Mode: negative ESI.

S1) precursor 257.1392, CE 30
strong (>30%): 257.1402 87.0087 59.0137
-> Composition C13H21O5-; not identified further. This scan alone may not settle the call. The spectrum may be mixed. Elutes at 1700 s.
Peaks:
- 59.0137: C2H3O2-
- 87.0087: C3H3O3-
- 257.1402: precursor

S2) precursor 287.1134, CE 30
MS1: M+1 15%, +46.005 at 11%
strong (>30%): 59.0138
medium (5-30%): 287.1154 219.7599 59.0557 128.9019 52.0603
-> Composition C13H19O7-; not identified further. This scan alone may not settle the call. Elutes at 1700 s.
Peaks:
- 59.0138: C2H3O2-
- 287.1154: precursor

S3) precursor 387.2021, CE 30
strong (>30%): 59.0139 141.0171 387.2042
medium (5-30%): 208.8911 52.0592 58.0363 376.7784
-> Best ion formula, uncertain: C19H31O8-. This scan alone may not settle the call. Some main peaks are unassigned, so the spectrum may be mixed. The spectrum may be mixed. Elutes at 1701 s.

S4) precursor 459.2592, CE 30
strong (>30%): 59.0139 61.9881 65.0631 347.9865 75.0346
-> Best ion formula, uncertain: C23H39O9-. This scan alone may not settle the call. Some main peaks are unassigned, so the spectrum may be mixed. The spectrum may be mixed. Elutes at 1701 s.

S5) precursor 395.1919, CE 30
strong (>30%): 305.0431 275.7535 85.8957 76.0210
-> Best ion formula, uncertain: C17H31O10-. This ion alone may not settle the call. Some main peaks are unassigned, so the spectrum may be mixed. The spectrum may be mixed. Elutes at 1701 s.

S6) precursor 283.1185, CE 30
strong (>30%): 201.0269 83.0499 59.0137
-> Best ion formula, uncertain: C14H19O6-. The spectrum may be mixed. Elutes at 1701 s.
Peaks:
- 59.0137: C2H3O2-
- 83.0499: C5H7O-

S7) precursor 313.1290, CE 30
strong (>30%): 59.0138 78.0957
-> Composition C15H21O7-; not identified further. This scan alone may not settle the call. The spectrum may be mixed. Elutes at 1701 s.
Peaks:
- 59.0138: C2H3O2-

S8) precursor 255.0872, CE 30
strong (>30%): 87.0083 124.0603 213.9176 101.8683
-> Best ion formula, uncertain: C12H15O6-. This scan alone may not settle the call. The spectrum may be mixed. Elutes at 1701 s.

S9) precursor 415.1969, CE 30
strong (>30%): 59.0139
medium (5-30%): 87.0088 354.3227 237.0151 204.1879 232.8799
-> Composition C20H31O9-; not identified further. This scan alone may not settle the call. The spectrum may be mixed. Elutes at 1702 s.
Peaks:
- 59.0139: C2H3O2-
- 87.0088: C3H3O3-
- 204.1879: C15H24-•

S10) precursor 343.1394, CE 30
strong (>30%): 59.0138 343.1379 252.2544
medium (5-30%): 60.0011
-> Best ion formula, uncertain: C16H23O8-. The spectrum may be mixed. Elutes at 1702 s.
Peaks:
- 59.0138: C2H3O2-
- 343.1379: precursor

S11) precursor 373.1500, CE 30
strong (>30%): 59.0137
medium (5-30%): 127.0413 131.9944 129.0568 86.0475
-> Best ion formula, uncertain: C17H25O9-. The spectrum may be mixed. Elutes at 1702 s.
Peaks:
- 59.0137: C2H3O2-

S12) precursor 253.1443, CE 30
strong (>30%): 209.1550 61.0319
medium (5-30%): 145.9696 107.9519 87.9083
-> Likely formula C14H22O4 ([M-H]-, ion C14H21O4-). The spectrum may be mixed. Elutes at 1702 s.

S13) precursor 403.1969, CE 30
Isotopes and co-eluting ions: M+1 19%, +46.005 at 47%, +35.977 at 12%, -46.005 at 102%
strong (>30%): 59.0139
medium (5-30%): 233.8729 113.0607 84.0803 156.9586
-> Best ion formula, uncertain: C19H31O9-. Elutes at 1702 s.
Peaks:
- 59.0139: C2H3O2-
- 113.0607: C6H9O2-

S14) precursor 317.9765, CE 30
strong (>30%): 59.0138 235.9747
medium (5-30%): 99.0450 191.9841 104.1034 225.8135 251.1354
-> Reads as salt cluster ion (C6H11NO8PNaK-). This scan alone may not settle the call. The spectrum may be mixed. Elutes at 1702 s.

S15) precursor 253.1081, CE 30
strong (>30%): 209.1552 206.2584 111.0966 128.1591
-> Composition C13H17O5-; not identified further. This ion alone may not settle the call. The spectrum may be mixed. Elutes at 1702 s.

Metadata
Acquired on: Thermo Orbitrap ID-X Tribrid
Method: negative mode lipidomics, C18
Run type: pooled QC
Sample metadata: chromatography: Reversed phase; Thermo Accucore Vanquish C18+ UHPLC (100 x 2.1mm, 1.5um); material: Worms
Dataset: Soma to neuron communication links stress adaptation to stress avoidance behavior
